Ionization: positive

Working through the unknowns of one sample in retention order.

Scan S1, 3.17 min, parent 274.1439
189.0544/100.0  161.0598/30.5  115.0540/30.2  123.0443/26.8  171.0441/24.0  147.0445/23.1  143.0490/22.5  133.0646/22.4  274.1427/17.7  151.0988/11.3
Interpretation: [M+H]+ of C16H19NO3; best candidate, uncertain: O=C(C=CC=Cc1ccc(O)c(O)c1)N1CCCCC1. Confidence 0.65.
Annotated peaks: 274.1427 C16H20NO3+ precursor | 189.0544 C11H9O3+ (C5H11N lost) | 171.0441 C11H7O2+ (C5H13NO lost) | 161.0598 C10H9O2+ (C6H11NO lost) | 151.0988 C9H13NO+• | 147.0445 C9H7O2+ (C7H13NO lost) | 143.0490 C10H7O+ (C6H13NO2 lost) | 133.0646 C9H9O+ (C7H11NO2 lost) | 123.0443 C7H7O2+ (C9H13NO lost) | 115.0540 C9H7+ (C7H13NO3 lost)
Structure candidates for C16H19NO3 [M+H]+, most likely first: O=C(C=CC=Cc1ccc(O)c(O)c1)N1CCCCC1 65% | O=C(C=CC=Cc1cccc(O)c1O)N1CCCCC1 (in silico) 3% | none of these 32%

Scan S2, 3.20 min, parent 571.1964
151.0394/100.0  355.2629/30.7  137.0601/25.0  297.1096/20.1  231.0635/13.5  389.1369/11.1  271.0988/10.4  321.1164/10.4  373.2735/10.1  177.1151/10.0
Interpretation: Fragments with one fitting formula: 137.0601 C8H9O2+.

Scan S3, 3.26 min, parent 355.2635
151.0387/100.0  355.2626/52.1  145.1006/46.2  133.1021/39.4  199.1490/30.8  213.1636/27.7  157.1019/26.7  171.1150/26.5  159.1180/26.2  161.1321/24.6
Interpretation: Ion formula C24H35O2+; adduct and structure open. May be an in-source fragment. Confidence 0.99.
Annotated peaks: 355.2626 C24H35O2+ precursor | 213.1636 C16H21+ (C8H14O2 lost) | 199.1490 C15H19+ (C9H16O2 lost) | 161.1321 C12H17+ (C12H18O2 lost) | 159.1180 C12H15+ (C12H20O2 lost) | 157.1019 C12H13+ (C12H22O2 lost) | 145.1006 C11H13+ | 133.1021 C10H13+

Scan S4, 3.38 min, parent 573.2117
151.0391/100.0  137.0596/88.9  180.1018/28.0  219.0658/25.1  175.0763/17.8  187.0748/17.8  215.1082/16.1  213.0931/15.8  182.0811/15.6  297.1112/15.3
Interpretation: Best ion formula, uncertain: C33H33O9+. Confidence 0.75.
Annotated peaks: 297.1112 C18H17O4+ | 219.0658 C12H11O4+ | 187.0748 C12H11O2+ | 175.0763 C11H11O2+ | 151.0391 C8H7O3+ | 137.0596 C8H9O2+

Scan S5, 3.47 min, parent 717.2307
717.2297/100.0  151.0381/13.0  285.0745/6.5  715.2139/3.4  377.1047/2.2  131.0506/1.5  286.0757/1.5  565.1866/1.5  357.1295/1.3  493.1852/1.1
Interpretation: Ion formula C40H38NaO11+; adduct and structure open. This ion alone may not settle the call.

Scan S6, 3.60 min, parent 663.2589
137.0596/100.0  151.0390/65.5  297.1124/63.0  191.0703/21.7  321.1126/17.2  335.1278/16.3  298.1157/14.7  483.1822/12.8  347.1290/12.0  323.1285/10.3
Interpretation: Best ion formula, uncertain: C40H39O9+. Confidence 0.59.
Annotated peaks: 483.1822 C30H27O6+ (C10H12O3 lost) | 347.1290 C22H19O4+ | 335.1278 C21H19O4+ | 323.1285 C20H19O4+ | 321.1126 C20H17O4+ | 297.1124 C18H17O4+ | 191.0703 C11H11O3+ | 151.0390 C8H7O3+ | 137.0596 C8H9O2+

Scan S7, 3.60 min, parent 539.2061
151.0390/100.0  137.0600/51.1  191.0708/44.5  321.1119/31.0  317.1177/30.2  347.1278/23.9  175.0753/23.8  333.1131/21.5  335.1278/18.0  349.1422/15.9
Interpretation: Fragments with one fitting formula: 137.0600 C8H9O2+. Candidate ion formulas, none certain: C25H35N2O9S+, score 0.29.

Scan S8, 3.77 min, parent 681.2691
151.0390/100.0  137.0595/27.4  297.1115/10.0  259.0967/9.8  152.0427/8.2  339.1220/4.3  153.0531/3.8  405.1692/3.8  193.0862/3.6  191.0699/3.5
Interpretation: [M+H]+ of C40H40O10; best candidate, uncertain: Ramonanin B, (rel)-, C=C1C(c2ccc(O)c(OC)c2)OC(c2ccc(O)c(OC)c2)C12CCC1=C(C2)C(c2ccc(O)c(OC)c2)OC1c1ccc(O)c(OC)c1. Confidence 0.69.
Annotated peaks: 339.1220 C20H19O5+ | 297.1115 C18H17O4+ | 259.0967 C15H15O4+ | 151.0390 C8H7O3+ | 137.0595 C8H9O2+
Structure candidates for C40H40O10 [M+H]+, most likely first: Ramonanin B, (rel)-, C=C1C(c2ccc(O)c(OC)c2)OC(c2ccc(O)c(OC)c2)C12CCC1=C(C2)C(c2ccc(O)c(OC)c2)OC1c1ccc(O)c(OC)c1 69% | none of these 31%

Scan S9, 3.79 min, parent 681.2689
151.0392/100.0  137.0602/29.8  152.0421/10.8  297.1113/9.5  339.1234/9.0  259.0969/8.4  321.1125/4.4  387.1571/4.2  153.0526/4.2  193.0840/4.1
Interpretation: [M+H]+ of C40H40O10; best candidate, uncertain: Ramonanin B, (rel)-, C=C1C(c2ccc(O)c(OC)c2)OC(c2ccc(O)c(OC)c2)C12CCC1=C(C2)C(c2ccc(O)c(OC)c2)OC1c1ccc(O)c(OC)c1. Confidence 0.68.
Annotated peaks: 339.1234 C20H19O5+ | 321.1125 C20H17O4+ | 297.1113 C18H17O4+ | 259.0969 C15H15O4+ | 151.0392 C8H7O3+ | 137.0602 C8H9O2+
Structure candidates for C40H40O10 [M+H]+, most likely first: Ramonanin B, (rel)-, C=C1C(c2ccc(O)c(OC)c2)OC(c2ccc(O)c(OC)c2)C12CCC1=C(C2)C(c2ccc(O)c(OC)c2)OC1c1ccc(O)c(OC)c1 68% | none of these 32%

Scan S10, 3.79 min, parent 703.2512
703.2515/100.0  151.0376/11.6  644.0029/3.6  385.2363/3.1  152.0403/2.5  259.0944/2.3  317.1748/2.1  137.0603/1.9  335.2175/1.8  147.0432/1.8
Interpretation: Best ion formula, uncertain: C40H40NaO10+. A better scan would help confirm this. Confidence 0.69.
Annotated peaks: 703.2515 C40H40NaO10+ precursor | 317.1748 C19H25O4+ | 259.0944 C13H16NaO4+ | 151.0376 C6H8NaO3+ | 147.0432 C9H7O2+ | 137.0603 C8H9O2+
Structure candidates for C40H40O10 [M+Na]+, most likely first: Ramonanin B, (rel)-, C=C1C(c2ccc(O)c(OC)c2)OC(c2ccc(O)c(OC)c2)C12CCC1=C(C2)C(c2ccc(O)c(OC)c2)OC1c1ccc(O)c(OC)c1 27% | C=C1C(c2ccc(O)c(OC)c2)OC(c2ccc(O)c(OC)c2)C12CCC1=C(C2)C(c2ccc(O)c(CO)c2)OC1c1ccc(O)c(CO)c1 3% | none of these 70%

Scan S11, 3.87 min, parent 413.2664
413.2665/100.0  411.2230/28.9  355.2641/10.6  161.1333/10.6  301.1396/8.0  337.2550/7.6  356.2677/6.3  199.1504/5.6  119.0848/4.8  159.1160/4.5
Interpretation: C24H38NaO4+; most likely C24H38O4 as [M+Na]+. No structure assigned.

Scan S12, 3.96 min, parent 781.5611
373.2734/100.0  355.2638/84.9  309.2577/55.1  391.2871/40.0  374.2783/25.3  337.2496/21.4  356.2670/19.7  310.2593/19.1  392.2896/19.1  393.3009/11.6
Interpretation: Ion formula C48H77O8+; adduct and structure open. A better scan would help confirm this. Confidence 0.98.
Annotated peaks: 393.3009 C24H41O4+ | 373.2734 C24H37O3+ | 355.2638 C24H35O2+ | 309.2577 C23H33+

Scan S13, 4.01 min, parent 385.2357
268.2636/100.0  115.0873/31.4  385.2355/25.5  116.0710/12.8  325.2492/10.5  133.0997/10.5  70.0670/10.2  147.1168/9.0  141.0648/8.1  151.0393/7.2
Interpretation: Fragments with one fitting formula: 147.1168 C11H15+, 116.0710 C5H10NO2+.

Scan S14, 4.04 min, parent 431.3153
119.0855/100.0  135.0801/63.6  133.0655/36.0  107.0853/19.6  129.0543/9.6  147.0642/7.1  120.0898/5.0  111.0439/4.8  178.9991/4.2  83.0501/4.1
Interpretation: C27H43O4+; most likely C27H42O4 as [M+H]+. No structure assigned. Confidence 0.70.
Annotated peaks: 135.0801 C9H11O+ | 133.0655 C9H9O+ | 129.0543 C6H9O3+ | 119.0855 C9H11+ | 111.0439 C6H7O2+ | 107.0853 C8H11+ | 83.0501 C5H7O+

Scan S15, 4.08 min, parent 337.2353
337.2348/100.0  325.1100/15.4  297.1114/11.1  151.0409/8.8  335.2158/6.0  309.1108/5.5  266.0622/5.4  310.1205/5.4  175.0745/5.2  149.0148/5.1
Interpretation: Best ion formula, uncertain: C18H34NaO4+. A better scan would help confirm this.

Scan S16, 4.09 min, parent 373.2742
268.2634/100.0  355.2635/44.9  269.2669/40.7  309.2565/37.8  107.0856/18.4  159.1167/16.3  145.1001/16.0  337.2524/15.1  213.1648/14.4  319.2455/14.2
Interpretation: Ion formula C24H37O3+; adduct and structure open.

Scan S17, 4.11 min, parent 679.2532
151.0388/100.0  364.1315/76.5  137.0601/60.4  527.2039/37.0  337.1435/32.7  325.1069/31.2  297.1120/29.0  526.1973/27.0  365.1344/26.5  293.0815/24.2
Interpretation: Fragments with one fitting formula: 137.0601 C8H9O2+. Candidate ion formulas, none certain: C26H44N2NaO17+, score 0.09.

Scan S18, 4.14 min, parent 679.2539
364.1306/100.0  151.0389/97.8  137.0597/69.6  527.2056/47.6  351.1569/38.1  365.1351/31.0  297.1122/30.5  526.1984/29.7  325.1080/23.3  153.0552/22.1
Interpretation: Fragments with one fitting formula: 153.0552 C8H9O3+. Candidate ion formulas, none certain: C26H44N2NaO17+, score 0.10.

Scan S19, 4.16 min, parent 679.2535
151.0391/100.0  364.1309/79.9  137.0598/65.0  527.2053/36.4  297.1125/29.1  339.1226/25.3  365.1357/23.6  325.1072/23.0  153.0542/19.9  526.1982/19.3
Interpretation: Candidate ion formulas, none certain: C40H39O10+, score 0.52; C26H44N2NaO17+, score 0.11. The first would be C40H38O10 as [M+H]+. Under C40H39O10+: peaks explained: 527.2053 C32H31O7+, 339.1226 C20H19O5+, 325.1072 C19H17O5+, 297.1125 C18H17O4+, 153.0542 C8H9O3+, 151.0391 C8H7O3+, 137.0598 C8H9O2+.

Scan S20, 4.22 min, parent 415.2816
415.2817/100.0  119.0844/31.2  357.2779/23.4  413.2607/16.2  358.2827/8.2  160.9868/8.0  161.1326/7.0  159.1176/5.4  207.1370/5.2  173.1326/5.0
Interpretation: Ion formula C24H40NaO4+; adduct and structure open.

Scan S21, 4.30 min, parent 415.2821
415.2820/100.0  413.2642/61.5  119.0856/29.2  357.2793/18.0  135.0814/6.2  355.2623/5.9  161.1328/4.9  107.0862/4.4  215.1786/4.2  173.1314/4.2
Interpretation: Ion formula C24H40NaO4+; adduct and structure open.

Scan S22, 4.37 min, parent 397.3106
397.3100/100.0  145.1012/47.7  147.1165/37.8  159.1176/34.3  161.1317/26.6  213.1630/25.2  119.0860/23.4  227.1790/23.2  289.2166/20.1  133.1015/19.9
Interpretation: C27H41O2+; most likely C27H44O4 as [M+H-2H2O]+. No structure assigned. Confidence 0.78.
Annotated peaks: 397.3100 C27H41O2+ precursor | 289.2166 C19H29O2+ (C8H12 lost) | 227.1790 C17H23+ (C10H18O2 lost) | 213.1630 C16H21+ (C11H20O2 lost) | 161.1317 C12H17+ | 159.1176 C12H15+ | 147.1165 C11H15+ | 145.1012 C11H13+ | 133.1015 C10H13+ | 119.0860 C9H11+

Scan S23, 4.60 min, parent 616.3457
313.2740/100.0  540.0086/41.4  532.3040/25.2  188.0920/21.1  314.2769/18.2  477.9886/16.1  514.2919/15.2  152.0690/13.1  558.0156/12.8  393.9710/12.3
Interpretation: C27H55NO12P+; most likely C27H54NO12P as [M+H]+. No structure assigned. A better scan would help confirm this. Confidence 0.87.
Annotated peaks: 532.3040 C26H47NO8P+ (CH8O4 lost) | 514.2919 C26H45NO7P+ (CH10O5 lost) | 313.2740 C19H37O3+ | 188.0920 C8H14NO4+
Structure candidates for C27H54NO12P [M+H]+, most likely first: CCCCCCCCCCCCCCCC(=O)OCC(O)COP(=O)(O)OCCNCC1(O)OCC(O)C(O)C1O 26% | CCCCCCCCCCCCCCCC(=O)OC(CO)COP(=O)(O)OCCNCC1(O)OCC(O)C(O)C1O 17% | none of these 57%

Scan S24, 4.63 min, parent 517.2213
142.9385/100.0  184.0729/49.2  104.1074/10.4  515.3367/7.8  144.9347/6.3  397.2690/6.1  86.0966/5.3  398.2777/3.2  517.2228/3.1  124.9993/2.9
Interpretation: Fragments with one fitting formula: 104.1074 C5H14NO+, 86.0966 C5H12N+.

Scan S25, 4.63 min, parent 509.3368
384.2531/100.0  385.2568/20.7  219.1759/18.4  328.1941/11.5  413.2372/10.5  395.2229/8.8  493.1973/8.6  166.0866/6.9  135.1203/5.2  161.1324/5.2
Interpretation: Fragments with one fitting formula: 166.0866 C9H12NO2+, 161.1324 C12H17+.

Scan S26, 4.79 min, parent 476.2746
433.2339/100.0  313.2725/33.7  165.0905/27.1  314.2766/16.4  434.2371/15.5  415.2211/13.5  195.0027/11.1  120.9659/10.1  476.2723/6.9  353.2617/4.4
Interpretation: A weak lead: LPE 16:0, C21H44NO7P, [M+Na]+. Confidence 0.59.
Annotated peaks: 476.2723 C21H44NNaO7P+ precursor | 433.2339 C19H39NaO7P+ (C2H5N lost) | 415.2211 C19H37NaO6P+ (C2H7NO lost) | 195.0027 C3H9NaO6P+ | 165.0905 C10H13O2+

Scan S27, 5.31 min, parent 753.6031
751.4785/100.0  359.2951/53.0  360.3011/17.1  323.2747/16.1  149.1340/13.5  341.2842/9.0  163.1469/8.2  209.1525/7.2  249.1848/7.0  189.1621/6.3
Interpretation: Ion formula C48H81O6+; adduct and structure open.

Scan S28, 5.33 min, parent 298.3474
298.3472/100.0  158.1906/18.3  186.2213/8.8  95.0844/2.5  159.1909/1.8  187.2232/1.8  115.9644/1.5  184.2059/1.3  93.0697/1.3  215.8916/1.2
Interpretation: Ion formula C20H44N+; adduct and structure open. A better scan would help confirm this. Confidence 0.96.
Annotated peaks: 298.3472 C20H44N+ precursor | 186.2213 C12H28N+ (C8H16 lost) | 184.2059 C12H26N+ (C8H18 lost) | 158.1906 C10H24N+ (C10H20 lost)

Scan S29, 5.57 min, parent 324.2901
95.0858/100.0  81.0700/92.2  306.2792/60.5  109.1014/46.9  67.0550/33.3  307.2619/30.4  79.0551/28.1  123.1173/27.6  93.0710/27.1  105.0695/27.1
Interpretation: C20H38NO2+; most likely C20H37NO2 as [M+H]+. No structure assigned. Confidence 0.97.
Annotated peaks: 306.2792 C20H36NO+ (H2O lost) | 123.1173 C9H15+ | 109.1014 C8H13+ | 105.0695 C8H9+ | 95.0858 C7H11+ | 81.0700 C6H9+ | 79.0551 C6H7+ | 67.0550 C5H7+

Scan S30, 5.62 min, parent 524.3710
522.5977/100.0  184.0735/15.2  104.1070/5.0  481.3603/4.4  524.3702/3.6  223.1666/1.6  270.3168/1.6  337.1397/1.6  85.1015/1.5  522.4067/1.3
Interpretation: Ion formula C26H55NO7P+; adduct and structure open. A better scan would help confirm this. Much of the strong signal is not assigned to this ion.
